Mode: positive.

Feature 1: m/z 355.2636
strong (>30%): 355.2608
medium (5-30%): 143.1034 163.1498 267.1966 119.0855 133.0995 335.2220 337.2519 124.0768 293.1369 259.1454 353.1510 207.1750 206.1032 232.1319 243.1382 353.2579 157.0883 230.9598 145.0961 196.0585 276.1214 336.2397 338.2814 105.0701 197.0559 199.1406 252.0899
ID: Best ion formula, uncertain: C24H35O2+. Retention time: 4.1 min.

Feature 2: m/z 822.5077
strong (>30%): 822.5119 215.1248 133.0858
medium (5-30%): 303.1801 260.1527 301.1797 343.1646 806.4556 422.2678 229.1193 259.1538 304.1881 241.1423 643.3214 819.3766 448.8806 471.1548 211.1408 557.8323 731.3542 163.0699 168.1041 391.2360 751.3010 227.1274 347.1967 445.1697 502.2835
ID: Small ions: 133.0858 C6H13O3+. Commonly read as 133.0858 (polyethylene glycol unit), though other structures fit. No confident formula. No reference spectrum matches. Retention time: 4.1 min.

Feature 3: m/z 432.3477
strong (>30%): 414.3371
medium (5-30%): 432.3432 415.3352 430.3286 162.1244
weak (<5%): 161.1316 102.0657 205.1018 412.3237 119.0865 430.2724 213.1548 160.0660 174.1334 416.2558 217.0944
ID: Best ion formula, uncertain: C27H46NO3+. Confidence 0.83. Retention time: 4.1 min.
Peak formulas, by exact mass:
m/z 161.1316 C12H17+
m/z 414.3371 C27H44NO2+ loss of H2O
m/z 432.3432 precursor

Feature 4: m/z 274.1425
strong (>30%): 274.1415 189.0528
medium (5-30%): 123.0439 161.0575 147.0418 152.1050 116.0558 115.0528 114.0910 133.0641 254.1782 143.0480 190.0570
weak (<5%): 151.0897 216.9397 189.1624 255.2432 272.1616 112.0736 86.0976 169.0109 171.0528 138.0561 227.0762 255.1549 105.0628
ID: Ion formula C16H20NO3+; adduct and structure open. A better scan would help confirm this. Confidence 0.97. Retention time: 4.1 min.
Peak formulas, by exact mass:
m/z 114.0910 C6H12NO+
m/z 115.0528 C9H7+
m/z 123.0439 C7H7O2+
m/z 133.0641 C9H9O+
m/z 143.0480 C10H7O+
m/z 189.0528 C11H9O3+ loss of C5H11N
m/z 274.1415 precursor

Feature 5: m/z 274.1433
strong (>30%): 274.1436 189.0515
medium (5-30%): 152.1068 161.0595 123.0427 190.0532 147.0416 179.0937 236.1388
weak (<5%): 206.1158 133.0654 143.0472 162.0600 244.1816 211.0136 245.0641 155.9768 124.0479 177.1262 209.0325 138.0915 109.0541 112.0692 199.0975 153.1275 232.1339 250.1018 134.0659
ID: C16H20NO3+; most likely C16H19NO3 as [M+H]+. No structure assigned. Retention time: 4.1 min.

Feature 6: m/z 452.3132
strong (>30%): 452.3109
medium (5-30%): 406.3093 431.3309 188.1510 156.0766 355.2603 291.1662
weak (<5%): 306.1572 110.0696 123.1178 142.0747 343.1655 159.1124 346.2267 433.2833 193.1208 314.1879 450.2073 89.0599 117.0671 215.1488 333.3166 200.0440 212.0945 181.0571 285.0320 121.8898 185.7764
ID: Best ion formula, uncertain: C27H43NNaO3+. This ion alone may not settle the call. Retention time: 4.1 min.

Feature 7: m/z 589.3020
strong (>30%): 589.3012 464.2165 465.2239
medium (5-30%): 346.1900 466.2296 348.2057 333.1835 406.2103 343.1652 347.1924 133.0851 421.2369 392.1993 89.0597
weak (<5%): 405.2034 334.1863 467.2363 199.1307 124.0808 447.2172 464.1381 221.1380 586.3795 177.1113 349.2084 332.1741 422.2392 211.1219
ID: C33H41N4O6+; most likely C33H40N4O6 as [M+H]+. No structure assigned. Class: Tetrapyrroles and derivatives. Confidence 0.83. Retention time: 4.1 min.
Peak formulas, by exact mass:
m/z 211.1219 C14H15N2+
m/z 332.1741 C21H22N3O+
m/z 333.1835 C23H25O2+
m/z 346.1900 C22H24N3O+
m/z 348.2057 C22H26N3O+
m/z 392.1993 C28H26NO+
m/z 405.2034 C26H29O4+
m/z 406.2103 C24H28N3O3+
m/z 465.2239 C28H33O6+
m/z 466.2296 C26H32N3O5+
m/z 467.2363 C26H33N3O5+•
m/z 589.3012 precursor
Candidates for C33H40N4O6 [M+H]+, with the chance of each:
CC=C1C(=CC2=NC(=Cc3[nH]c(CC4NC(=O)C(CC)=C4C)c(C)c3CCC(=O)O)C(CCC(=O)O)=C2C)NC(=O)C1C (in silico): 0.13
other: 0.87

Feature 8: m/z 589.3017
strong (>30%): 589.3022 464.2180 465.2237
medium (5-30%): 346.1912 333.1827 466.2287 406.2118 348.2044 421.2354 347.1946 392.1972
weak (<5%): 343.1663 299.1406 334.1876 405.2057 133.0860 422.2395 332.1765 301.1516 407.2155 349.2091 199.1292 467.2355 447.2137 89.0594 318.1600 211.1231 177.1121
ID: C33H41N4O6+; most likely C33H40N4O6 as [M+H]+. No structure assigned. Class: Tetrapyrroles and derivatives. Confidence 0.85. Retention time: 4.2 min.
Peak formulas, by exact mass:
m/z 211.1231 C14H15N2+
m/z 299.1406 C22H19O+
m/z 301.1516 C17H21N2O3+
m/z 333.1827 C23H25O2+
m/z 343.1663 C24H23O2+
m/z 348.2044 C22H26N3O+
m/z 405.2057 C26H29O4+
m/z 447.2137 C28H31O5+
m/z 465.2237 C28H33O6+
m/z 589.3022 precursor
Candidates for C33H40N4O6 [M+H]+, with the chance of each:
CC=C1C(=CC2=NC(=Cc3[nH]c(CC4NC(=O)C(CC)=C4C)c(C)c3CCC(=O)O)C(CCC(=O)O)=C2C)NC(=O)C1C (in silico): 0.13
other: 0.87

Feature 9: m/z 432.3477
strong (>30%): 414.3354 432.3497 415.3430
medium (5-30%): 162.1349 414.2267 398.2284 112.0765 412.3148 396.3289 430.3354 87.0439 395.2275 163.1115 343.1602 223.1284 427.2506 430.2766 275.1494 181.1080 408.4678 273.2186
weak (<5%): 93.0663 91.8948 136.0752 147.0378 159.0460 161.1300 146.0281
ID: Best ion formula, uncertain: C27H46NO3+. Confidence 0.81. Retention time: 4.1 min.
Peak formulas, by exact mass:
m/z 87.0439 C4H7O2+
m/z 136.0752 C8H10NO+
m/z 163.1115 C11H15O+
m/z 273.2186 C19H29O+
m/z 414.3354 C27H44NO2+ loss of H2O
m/z 415.3430 C27H45NO2+•
m/z 432.3497 precursor

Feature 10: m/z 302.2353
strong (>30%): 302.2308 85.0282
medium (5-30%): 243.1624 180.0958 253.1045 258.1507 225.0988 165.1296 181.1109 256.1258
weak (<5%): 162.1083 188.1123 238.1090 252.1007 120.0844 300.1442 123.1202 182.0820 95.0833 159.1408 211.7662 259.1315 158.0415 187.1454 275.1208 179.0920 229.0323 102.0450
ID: Precursor loses C3H9N to 243.1624. Small ions: 85.0282 C4H5O2+. No confident formula. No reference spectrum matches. Retention time: 4.1 min.

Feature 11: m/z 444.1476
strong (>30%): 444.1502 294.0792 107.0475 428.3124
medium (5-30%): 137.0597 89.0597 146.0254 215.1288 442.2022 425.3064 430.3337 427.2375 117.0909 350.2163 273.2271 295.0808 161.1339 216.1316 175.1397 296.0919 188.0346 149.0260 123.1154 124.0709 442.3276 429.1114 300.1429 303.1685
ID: Small ions: 117.0909 C6H13O2+, 89.0597 C4H9O2+. Commonly read as 89.0597 (polyethylene glycol unit), though other structures fit. No confident formula. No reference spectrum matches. Retention time: 4.1 min.

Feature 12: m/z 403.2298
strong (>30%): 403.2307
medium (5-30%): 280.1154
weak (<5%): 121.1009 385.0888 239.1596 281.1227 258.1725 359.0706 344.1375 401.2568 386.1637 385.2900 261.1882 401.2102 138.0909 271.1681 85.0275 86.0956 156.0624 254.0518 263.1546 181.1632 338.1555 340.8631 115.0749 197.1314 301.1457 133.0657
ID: Small ions: 121.1009 C9H13+, 86.0956 C5H12N+, 85.0275 C4H5O2+. Commonly read as 86.0956 (leucine or isoleucine immonium), though other structures fit. No confident formula. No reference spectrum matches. Retention time: 4.2 min.

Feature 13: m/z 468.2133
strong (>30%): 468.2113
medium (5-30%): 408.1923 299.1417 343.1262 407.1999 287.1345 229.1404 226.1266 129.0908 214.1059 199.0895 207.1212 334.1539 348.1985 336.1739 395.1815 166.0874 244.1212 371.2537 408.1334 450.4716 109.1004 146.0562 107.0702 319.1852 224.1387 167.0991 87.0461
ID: Best ion formula, uncertain: C25H30N3O6+. A better scan would help confirm this. Confidence 0.68. Retention time: 4.2 min.
Peak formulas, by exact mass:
m/z 107.0702 C4H11O3+
m/z 109.1004 C8H13+
m/z 129.0908 C7H13O2+
m/z 146.0562 C4H8N3O3+
m/z 207.1212 C9H19O5+
m/z 214.1059 C10H16NO4+
m/z 224.1387 C11H18N3O2+
m/z 226.1266 C8H20NO6+
m/z 287.1345 C13H21NO6+•
m/z 299.1417 C22H19O+
m/z 334.1539 C20H20N3O2+
m/z 343.1262 C18H19N2O5+
m/z 395.1815 C24H27O5+ loss of CH3N3O
m/z 408.1923 C23H26N3O4+ loss of C2H4O2
m/z 468.2113 precursor

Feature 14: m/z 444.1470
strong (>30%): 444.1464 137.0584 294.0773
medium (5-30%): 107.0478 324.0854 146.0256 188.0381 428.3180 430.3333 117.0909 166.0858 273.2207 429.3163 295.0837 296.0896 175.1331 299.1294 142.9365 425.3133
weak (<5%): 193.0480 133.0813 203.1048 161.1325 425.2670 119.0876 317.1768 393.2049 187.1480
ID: Small ions: 161.1325 C12H17+, 117.0909 C6H13O2+. No confident formula. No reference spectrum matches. Retention time: 4.1 min.

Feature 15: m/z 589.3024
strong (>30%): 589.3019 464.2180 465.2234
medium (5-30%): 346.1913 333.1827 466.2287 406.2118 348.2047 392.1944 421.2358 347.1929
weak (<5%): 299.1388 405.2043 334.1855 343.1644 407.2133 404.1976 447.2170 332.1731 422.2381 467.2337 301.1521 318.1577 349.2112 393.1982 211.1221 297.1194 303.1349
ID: C33H41N4O6+; most likely C33H40N4O6 as [M+H]+. No structure assigned. Class: Tetrapyrroles and derivatives. Confidence 0.83. Retention time: 4.2 min.
Peak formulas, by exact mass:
m/z 299.1388 C17H19N2O3+
m/z 301.1521 C17H21N2O3+
m/z 318.1577 C20H20N3O+
m/z 332.1731 C21H22N3O+
m/z 333.1827 C23H25O2+
m/z 343.1644 C19H23N2O4+
m/z 348.2047 C22H26N3O+
m/z 349.2112 C19H29N2O4+
m/z 392.1944 C23H26N3O3+
m/z 404.1976 C24H26N3O3+
m/z 405.2043 C26H29O4+
m/z 465.2234 C28H33O6+
m/z 589.3019 precursor
Candidates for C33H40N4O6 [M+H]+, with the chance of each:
CC=C1C(=CC2=NC(=Cc3[nH]c(CC4NC(=O)C(CC)=C4C)c(C)c3CCC(=O)O)C(CCC(=O)O)=C2C)NC(=O)C1C (in silico): 0.10
other: 0.90

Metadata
Sample origin: Homo sapiens
Acquired on: maXis
Study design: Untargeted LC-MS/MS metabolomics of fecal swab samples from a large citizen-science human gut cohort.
Material: feces
Clinical group: unhealthy (not otherwise specified)
Extract: 90% ethanol, resuspended in 50% methanol
Data set: AmericanGut3K dataset
